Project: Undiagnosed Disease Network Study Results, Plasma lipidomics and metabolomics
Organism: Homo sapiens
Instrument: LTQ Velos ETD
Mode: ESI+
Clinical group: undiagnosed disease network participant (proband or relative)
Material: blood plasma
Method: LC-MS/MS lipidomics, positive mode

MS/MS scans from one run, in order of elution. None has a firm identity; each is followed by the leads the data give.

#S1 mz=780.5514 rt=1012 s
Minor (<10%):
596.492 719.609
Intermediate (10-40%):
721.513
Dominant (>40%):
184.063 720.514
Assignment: Composition C44H79NO8P+; not identified further. This scan alone may not settle the call. Much of the strong signal is not assigned to this ion.

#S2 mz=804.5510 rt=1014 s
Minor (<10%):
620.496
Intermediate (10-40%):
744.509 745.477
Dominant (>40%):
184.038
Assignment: Ion C46H79NO8P+, likely [M+H]+ of C46H78NO8P; structure open. Class: Glycerophospholipids. This scan alone may not settle the call. Confidence 0.81.
Assigned peaks: 745.477 = C43H70O8P+ (C3H9N lost); 744.509 = C44H73O7P+•; 184.038 = C11H6NO2+

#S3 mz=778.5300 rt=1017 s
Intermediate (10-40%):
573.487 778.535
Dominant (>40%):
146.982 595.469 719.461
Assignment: Ion formula probably C42H78NNaO8P+. Class: Glycerophospholipids. Confidence 0.51.
Assigned peaks: 778.535 = precursor; 719.461 = C39H69NaO8P+ (C3H9N lost); 573.487 = C37H65O4+; 146.982 = C2H5NaO4P+

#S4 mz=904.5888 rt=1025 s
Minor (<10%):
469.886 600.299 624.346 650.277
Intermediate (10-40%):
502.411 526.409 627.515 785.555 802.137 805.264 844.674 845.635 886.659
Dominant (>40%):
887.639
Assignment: Ion formula probably C47H87NO13P+. Much of the strong signal is not assigned to this ion.

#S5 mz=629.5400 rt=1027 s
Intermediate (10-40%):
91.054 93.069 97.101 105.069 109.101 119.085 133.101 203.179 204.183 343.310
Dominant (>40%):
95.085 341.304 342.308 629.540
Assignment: Ion formula probably C41H71O4+. The selected precursor is its M+2 isotope peak. Confidence 0.72.

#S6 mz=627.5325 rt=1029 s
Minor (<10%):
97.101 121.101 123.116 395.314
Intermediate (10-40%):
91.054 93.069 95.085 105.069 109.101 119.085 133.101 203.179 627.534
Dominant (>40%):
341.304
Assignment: Ion formula probably C41H71O4+.
Assigned peaks: 627.534 = precursor; 395.314 = C24H43O4+; 341.304 = C21H41O3+; 203.179 = C15H23+; 133.101 = C10H13+; 123.116 = C9H15+; 121.101 = C9H13+; 119.085 = C9H11+; 109.101 = C8H13+; 105.069 = C8H9+; 97.101 = C7H13+; 95.085 = C7H11+; 93.069 = C7H9+; 91.054 = C7H7+

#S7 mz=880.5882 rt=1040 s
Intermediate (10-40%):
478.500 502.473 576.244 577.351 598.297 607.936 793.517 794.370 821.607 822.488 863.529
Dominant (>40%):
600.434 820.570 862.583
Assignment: Ion formula probably C45H87NO13P+. This scan alone may not settle the call.

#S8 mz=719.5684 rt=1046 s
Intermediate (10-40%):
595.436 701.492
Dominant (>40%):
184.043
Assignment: Probably SM 34:1;O3, C39H79N2O7P, as [M+H]+. This scan alone may not settle the call. Confidence 0.76.

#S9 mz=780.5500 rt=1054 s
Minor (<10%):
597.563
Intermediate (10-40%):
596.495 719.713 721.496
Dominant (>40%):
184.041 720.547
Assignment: Ion formula probably C44H79NO8P+.

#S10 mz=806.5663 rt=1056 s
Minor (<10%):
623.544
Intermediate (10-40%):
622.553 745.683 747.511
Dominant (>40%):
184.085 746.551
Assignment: Ion formula probably C46H81NO8P+.

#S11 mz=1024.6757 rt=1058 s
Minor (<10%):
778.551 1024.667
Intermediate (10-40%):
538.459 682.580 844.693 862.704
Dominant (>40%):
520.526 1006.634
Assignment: Ion formula probably C52H98NO18+. This scan alone may not settle the call.

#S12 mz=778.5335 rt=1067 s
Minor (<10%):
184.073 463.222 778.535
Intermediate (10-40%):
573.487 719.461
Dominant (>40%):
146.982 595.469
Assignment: Ion formula probably C42H78NNaO8P+. Class: Glycerophospholipids. Confidence 0.51.
Assigned peaks: 778.535 = precursor; 719.461 = C39H69NaO8P+ (C3H9N lost); 573.487 = C37H65O4+; 463.222 = C23H37NaO6P+; 146.982 = C2H5NaO4P+

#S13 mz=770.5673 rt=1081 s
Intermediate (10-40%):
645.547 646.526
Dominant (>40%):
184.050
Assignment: Ion formula probably C43H81NO8P+. This scan alone may not settle the call.

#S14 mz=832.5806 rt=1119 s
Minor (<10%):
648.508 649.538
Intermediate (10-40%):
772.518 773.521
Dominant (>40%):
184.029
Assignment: Ion formula probably C48H83NO8P+. Class: Glycerophospholipids. This scan alone may not settle the call. Confidence 0.74.
Assigned peaks: 648.508 = C39H71NO4P+; 184.029 = C8H9O3P+•

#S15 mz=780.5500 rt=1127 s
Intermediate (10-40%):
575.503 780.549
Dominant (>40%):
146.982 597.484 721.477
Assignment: Ion C42H80NNaO8P+, likely [M+Na]+ of C42H80NO8P; structure open. Class: Glycerophospholipids. Confidence 0.83.
Assigned peaks: 780.549 = precursor; 721.477 = C39H71NaO8P+ (C3H9N lost); 575.503 = C37H67O4+; 146.982 = C2H5NaO4P+

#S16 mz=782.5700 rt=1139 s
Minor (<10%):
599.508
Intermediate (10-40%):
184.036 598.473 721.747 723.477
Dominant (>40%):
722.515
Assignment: Ion formula probably C44H81NO8P+. This scan alone may not settle the call.

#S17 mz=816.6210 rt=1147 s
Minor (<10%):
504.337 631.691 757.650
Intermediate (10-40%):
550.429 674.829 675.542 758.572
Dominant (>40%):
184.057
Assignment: Ion formula probably C44H87N3O8P+. Another ion of the same compound would help confirm this.

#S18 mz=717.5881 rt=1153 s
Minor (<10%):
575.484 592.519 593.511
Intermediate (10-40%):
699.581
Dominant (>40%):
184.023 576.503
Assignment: Ion formula probably C40H82N2O6P+. This scan alone may not settle the call.

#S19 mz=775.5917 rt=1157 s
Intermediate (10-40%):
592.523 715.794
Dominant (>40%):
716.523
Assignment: Probably PC 34:2, C42H80NO8P, as [M+NH4]+. This scan alone may not settle the call. Confidence 0.74.
Assigned peaks: 716.523 = C39H75NO8P+ (C3H9N lost)

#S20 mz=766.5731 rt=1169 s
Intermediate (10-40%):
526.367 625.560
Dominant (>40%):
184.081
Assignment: Ion formula probably C44H81NO7P+. This scan alone may not settle the call.

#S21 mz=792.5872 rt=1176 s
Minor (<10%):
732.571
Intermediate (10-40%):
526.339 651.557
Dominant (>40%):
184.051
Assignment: Probably PC 38:4, C46H84NO8P, as [M+H-H2O]+. Confidence 0.78.
Assigned peaks: 651.557 = C43H73NO3+•; 526.339 = C29H51O6P+•

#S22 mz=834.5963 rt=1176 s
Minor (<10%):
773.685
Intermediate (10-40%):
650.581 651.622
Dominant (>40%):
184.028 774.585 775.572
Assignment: Ion formula probably C48H85NO8P+. This scan alone may not settle the call.

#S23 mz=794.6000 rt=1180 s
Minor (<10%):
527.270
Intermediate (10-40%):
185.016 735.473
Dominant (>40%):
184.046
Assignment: Ion formula probably C46H85NO7P+. This scan alone may not settle the call.

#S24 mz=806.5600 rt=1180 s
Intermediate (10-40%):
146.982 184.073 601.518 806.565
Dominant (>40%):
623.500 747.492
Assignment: Probably PC 36:3, C44H82NO8P, as [M+Na]+. Confidence 0.84.
Assigned peaks: 806.565 = precursor; 747.492 = C41H73NaO8P+ (C3H9N lost); 601.518 = C39H69O4+; 146.982 = C2H5NaO4P+

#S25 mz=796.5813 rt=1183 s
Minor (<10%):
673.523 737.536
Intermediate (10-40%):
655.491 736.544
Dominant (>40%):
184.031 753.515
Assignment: Ion formula probably C45H83NO8P+.
Assigned peaks: 655.491 = C37H70NO6P+•

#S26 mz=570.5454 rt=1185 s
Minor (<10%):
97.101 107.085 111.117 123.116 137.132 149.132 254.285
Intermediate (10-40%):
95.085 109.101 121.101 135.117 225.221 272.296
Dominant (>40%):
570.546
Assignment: Ion formula probably C35H72NO4+. This scan alone may not settle the call. Confidence 0.54.
Assigned peaks: 570.546 = precursor; 225.221 = C15H29O+; 149.132 = C11H17+; 137.132 = C10H17+; 135.117 = C10H15+; 123.116 = C9H15+; 121.101 = C9H13+; 111.117 = C8H15+; 109.101 = C8H13+; 107.085 = C8H11+; 97.101 = C7H13+; 95.085 = C7H11+

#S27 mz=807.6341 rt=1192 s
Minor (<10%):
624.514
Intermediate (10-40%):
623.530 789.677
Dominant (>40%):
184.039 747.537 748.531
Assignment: Ion formula probably C47H88N2O6P+. This scan alone may not settle the call. Much of the strong signal is not assigned to this ion.

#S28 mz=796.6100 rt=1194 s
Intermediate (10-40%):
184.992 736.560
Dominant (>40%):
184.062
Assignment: Ion formula probably C46H85NO7P+. The selected precursor is its M+2 isotope peak.

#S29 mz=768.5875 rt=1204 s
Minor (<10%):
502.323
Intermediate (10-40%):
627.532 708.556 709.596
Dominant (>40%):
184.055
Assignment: Ion formula probably C44H83NO7P+. This scan alone may not settle the call. Much of the strong signal is not assigned to this ion.
